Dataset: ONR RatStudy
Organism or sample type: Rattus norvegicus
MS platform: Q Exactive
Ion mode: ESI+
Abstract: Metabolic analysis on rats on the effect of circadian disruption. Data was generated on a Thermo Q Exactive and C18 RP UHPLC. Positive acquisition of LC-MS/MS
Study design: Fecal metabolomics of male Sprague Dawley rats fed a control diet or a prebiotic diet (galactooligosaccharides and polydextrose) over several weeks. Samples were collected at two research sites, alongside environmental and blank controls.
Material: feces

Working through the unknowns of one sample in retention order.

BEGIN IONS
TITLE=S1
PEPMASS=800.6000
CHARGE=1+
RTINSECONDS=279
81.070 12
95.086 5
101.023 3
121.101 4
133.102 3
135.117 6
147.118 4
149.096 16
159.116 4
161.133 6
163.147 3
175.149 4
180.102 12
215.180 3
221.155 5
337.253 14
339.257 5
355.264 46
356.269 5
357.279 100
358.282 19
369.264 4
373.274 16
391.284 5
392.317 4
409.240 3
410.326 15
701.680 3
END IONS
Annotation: C48H82NO8+; most likely C48H78O8 as [M+NH4]+. No structure assigned. A better scan would help confirm this. Confidence 0.73.
Possible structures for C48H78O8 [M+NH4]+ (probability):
- 0.15 CC(CCC(=O)O)C1CCC2C3C(O)CC4CC(OC(=O)CCC(C)C5CCC6C7C(O)CC8CC(O)CCC8(C)C7CC(O)C56C)CCC4(C)C3CCC12C
- 0.08 CC(CCC(=O)OC1CCC2(C)C(C1)CC(O)C1C2CC(O)C2(C)C(C(C)CCC(=O)O)CCC12)C1CCC2C3C(O)CC4CC(O)CCC4(C)C3CCC12C
- 0.03 CC(CCC(=O)OC1CCC2(C)C(C1)CC(O)C1C2CC(O)C2(C)C(C(C)CCC(=O)O)CCC12)C1CCC2C3CCC4CC(O)CCC4(C)C3CC(O)C12C
- 0.74 something else
Annotated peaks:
- 410.326 = C24H44NO4+
- 392.317 = C24H42NO3+
- 391.284 = C24H39O4+
- 373.274 = C24H37O3+
- 357.279 = C24H37O2+
- 355.264 = C24H35O2+
- 337.253 = C24H33O+
- 221.155 = C14H21O2+
- 180.102 = C10H14NO2+
- 161.133 = C12H17+
- 149.096 = C10H13O+
- 147.118 = C11H15+
- 135.117 = C10H15+
- 95.086 = C7H11+
- 81.070 = C6H9+

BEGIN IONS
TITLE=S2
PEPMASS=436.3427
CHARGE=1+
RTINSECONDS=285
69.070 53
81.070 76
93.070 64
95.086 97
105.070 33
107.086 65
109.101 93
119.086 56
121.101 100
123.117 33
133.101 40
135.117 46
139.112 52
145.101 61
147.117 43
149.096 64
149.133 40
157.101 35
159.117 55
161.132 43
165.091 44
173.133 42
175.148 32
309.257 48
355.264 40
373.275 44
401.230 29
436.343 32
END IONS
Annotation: C26H46NO4+; most likely C26H42O4 as [M+NH4]+. No structure assigned. A better scan would help confirm this. Confidence 0.88.
Possible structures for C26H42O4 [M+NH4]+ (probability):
- 0.06 CCOC(=O)CCC(C)C1CCC2C3CCC4CC(O)CCC4(C)C3CC(=O)C12C (in silico)
- 0.05 CC(=O)OC1CCC2(C)C(CCC3C2CCC2(C)C(C(C)CCC(=O)O)CCC32)C1
- 0.04 COC(=O)CCC(C)C1CCC2C3CCC4CC(OC)CCC4(C)C3CC(=O)C12C
- 0.03 CC=C1C(O)C2C(CCC3(C)C(C(C)CCC(=O)O)CCC23)C2(C)CCC(O)CC12
- 0.82 something else
Annotated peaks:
- 436.343 = C26H46NO4+ precursor
- 373.275 = C24H37O3+ (C2H9NO lost)
- 355.264 = C24H35O2+ (C2H11NO2 lost)
- 309.257 = C23H33+ (C3H13NO4 lost)
- 175.148 = C13H19+
- 173.133 = C13H17+
- 165.091 = C10H13O2+
- 161.132 = C12H17+
- 159.117 = C12H15+
- 157.101 = C12H13+
- 149.133 = C11H17+
- 149.096 = C10H13O+
- 147.117 = C11H15+
- 145.101 = C11H13+
- 139.112 = C9H15O+
- 135.117 = C10H15+
- 133.101 = C10H13+
- 123.117 = C9H15+
- 121.101 = C9H13+
- 119.086 = C9H11+
- 109.101 = C8H13+
- 107.086 = C8H11+
- 105.070 = C8H9+
- 95.086 = C7H11+
- 93.070 = C7H9+
- 81.070 = C6H9+
- 69.070 = C5H9+

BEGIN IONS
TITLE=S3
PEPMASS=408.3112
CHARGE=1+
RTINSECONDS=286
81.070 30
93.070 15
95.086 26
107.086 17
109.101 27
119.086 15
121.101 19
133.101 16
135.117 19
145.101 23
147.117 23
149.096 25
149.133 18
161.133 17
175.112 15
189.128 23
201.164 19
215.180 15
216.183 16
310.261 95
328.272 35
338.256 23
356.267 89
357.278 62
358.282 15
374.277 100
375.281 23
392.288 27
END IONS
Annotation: Ion formula probably C24H42NO4+. A better scan would help confirm this.
